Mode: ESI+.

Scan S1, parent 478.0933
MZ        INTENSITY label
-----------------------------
478.0927  100       C21H24N3O4S3+ (precursor)
222.0222  63        C10H8NO3S+
291.0258  55        C13H11N2O2S2+
258.0620  33        C11H16NO2S2+
262.1474  23
261.1442  21
250.1781  12
251.1823  9
108.0807  9         C7H10N+
140.0538  8         C7H10NS+
261.0154  8         C12H9N2OS2+
245.0390  6
434.1035  6         C20H24N3O2S3+ loss of CO2
335.0896  5         C16H19N2O2S2+
468.1930  4
113.0410  4
310.8489  4
100.0213  4         C4H6NS+
-> C21H24N3O4S3+; most likely C21H23N3O4S3 as [M+H]+. No structure assigned. tR 452 s.

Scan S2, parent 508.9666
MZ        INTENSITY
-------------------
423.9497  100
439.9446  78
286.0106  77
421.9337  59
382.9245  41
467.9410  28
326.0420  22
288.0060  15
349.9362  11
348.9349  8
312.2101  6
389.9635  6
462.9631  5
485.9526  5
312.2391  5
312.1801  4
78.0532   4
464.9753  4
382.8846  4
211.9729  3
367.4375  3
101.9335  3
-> Likely inorganic or metal-containing ion. tR 453 s.

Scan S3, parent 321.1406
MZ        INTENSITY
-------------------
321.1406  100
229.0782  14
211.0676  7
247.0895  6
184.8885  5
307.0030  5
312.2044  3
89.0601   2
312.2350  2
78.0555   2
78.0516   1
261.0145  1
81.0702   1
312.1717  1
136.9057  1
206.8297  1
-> Ion formula probably C21H22OP+. tR 462 s.

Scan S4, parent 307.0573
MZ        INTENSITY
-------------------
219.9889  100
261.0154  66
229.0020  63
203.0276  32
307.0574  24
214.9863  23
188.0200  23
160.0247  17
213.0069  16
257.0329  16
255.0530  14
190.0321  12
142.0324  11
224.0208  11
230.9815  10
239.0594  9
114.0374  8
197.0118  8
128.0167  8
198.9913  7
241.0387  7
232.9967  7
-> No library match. Ranked ion formulas (unconfirmed): C14H15N2O2S2+ 0.64. The first would be C14H14N2O2S2 as [M+H]+. Assuming C14H15N2O2S2+: assigned ions: 261.0154 C12H9N2OS2+, 224.0208 C10H10NOS2+, 219.9889 C10H6NOS2+, 203.0276 C10H7N2OS+, 190.0321 C10H8NOS+, 188.0200 C7H10NOS2+, 160.0247 C6H10NS2+, 142.0324 C6H8NOS+, 128.0167 C5H6NOS+, 114.0374 C5H8NS+. Neutral losses: C2H6O to 261.0154. tR 467 s.

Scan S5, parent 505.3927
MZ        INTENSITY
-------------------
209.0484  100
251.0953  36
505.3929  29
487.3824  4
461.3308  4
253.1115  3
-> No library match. Ranked ion formulas (unconfirmed): C28H57O5S+ 0.67. The first would be C28H56O5S as [M+H]+. Assuming C28H57O5S+: fragments: 487.3824 C28H55O4S+, 251.0953 C10H19O5S+, 209.0484 C7H13O5S+. tR 487 s.

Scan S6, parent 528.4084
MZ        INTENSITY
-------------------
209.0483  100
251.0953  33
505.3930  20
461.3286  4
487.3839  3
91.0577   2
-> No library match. Ranked ion formulas (unconfirmed): C30H58NO4S+ 0.63. The first would be C30H57NO4S as [M+H]+. tR 528 s.

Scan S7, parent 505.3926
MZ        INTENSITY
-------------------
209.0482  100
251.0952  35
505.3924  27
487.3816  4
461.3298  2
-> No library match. Ranked ion formulas (unconfirmed): C28H57O5S+ 0.62; C30H54N2O2P+ 0.22. The first would be C28H56O5S as [M+H]+. Assuming C28H57O5S+: main product ions: 487.3816 C28H55O4S+, 251.0952 C10H19O5S+, 209.0482 C7H13O5S+. tR 554 s.

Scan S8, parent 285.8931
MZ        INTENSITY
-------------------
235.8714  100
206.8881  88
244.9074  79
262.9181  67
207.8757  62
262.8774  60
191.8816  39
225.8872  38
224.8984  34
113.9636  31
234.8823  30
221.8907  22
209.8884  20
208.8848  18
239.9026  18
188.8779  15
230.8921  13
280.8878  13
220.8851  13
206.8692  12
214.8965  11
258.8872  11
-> Likely inorganic or metal-containing ion. tR 594 s.

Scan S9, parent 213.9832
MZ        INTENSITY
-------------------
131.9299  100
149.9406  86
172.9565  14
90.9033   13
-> Likely inorganic or metal-containing ion. tR 610 s.

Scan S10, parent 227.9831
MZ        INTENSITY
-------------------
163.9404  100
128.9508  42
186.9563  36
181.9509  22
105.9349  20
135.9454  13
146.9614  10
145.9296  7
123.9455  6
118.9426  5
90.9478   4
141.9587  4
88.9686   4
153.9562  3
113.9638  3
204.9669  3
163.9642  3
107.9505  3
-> Likely inorganic or metal-containing ion. tR 651 s.

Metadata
Organism: Escherichia coli
Mass spectrometer: Q Exactive
Treatment: domoic acid
Strain: Nissle
Material: culture extract
Method: chelomics
Title: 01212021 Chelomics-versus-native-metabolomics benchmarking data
Tags: siderophore, benchmarking, metal-binding, domoic acid
